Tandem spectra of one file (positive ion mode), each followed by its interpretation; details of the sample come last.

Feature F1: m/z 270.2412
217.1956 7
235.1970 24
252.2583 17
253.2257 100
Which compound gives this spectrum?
Ion formula C16H32NO2+; adduct and structure open. This scan alone may not settle the call. Much of the strong signal is not assigned to this ion. Observed at 11.7 min.

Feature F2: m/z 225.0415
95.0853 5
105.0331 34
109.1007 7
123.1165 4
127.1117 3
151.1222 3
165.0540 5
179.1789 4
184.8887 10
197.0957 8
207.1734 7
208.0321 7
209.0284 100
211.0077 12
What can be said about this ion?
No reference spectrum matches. No formula scored well. Observed at 11.0 min.

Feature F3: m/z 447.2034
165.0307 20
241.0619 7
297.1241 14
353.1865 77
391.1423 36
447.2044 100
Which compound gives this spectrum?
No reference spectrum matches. Candidate ion formulas, none certain: C21H37O6P2+ 0.33. Precursor loses C4H8 to 391.1423. Observed at 11.0 min.

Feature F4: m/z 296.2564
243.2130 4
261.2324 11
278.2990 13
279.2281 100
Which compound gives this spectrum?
Best ion formula, uncertain: C18H34NO2+. Observed at 11.5 min.

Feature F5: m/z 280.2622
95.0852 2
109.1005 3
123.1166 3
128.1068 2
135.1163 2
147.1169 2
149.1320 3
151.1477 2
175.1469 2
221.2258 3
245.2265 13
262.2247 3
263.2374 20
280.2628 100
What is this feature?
Ion formula C18H34NO+; adduct and structure open. Observed at 11.1 min.

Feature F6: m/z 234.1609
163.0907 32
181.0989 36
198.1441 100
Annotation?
Best ion formula, uncertain: C12H25ClNO+. This scan alone may not settle the call. Much of the strong signal is not assigned to this ion. Observed at 11.0 min.

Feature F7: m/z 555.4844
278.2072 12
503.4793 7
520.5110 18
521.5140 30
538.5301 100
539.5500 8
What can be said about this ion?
Best ion formula, uncertain: C36H63N2O2+. This scan alone may not settle the call. Much of the strong signal is not assigned to this ion. Observed at 11.5 min.

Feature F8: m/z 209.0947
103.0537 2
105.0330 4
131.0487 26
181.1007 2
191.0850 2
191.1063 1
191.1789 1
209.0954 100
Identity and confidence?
Main product ions: 191.0850 C15H11+, 181.1007 C14H13+, 131.0487 C9H7O+, 105.0330 C7H5O+, 103.0537 C8H7+. Likely Chalcone, O=C(C=Cc1ccccc1)c1ccccc1 (C15H12O, [M+H]+). Likely class: Linear 1,3-diarylpropanoids. Observed at 11.5 min.
Possible structures for C15H12O [M+H]+ (probability): Chalcone, O=C(C=Cc1ccccc1)c1ccccc1 88%; none of these 12%

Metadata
Organism: Homo sapiens
Acquired on: LTQ Orbitrap Velos
Preparation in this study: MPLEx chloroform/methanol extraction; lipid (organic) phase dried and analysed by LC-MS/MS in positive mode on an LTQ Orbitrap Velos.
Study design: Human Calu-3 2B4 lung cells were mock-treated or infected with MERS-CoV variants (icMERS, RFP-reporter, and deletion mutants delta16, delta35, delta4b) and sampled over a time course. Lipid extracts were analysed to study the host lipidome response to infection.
Method: lipidomics, positive mode
Material: Calu-3 2B4 cells
Treatment: mock infection
Time: 7 hours
Project: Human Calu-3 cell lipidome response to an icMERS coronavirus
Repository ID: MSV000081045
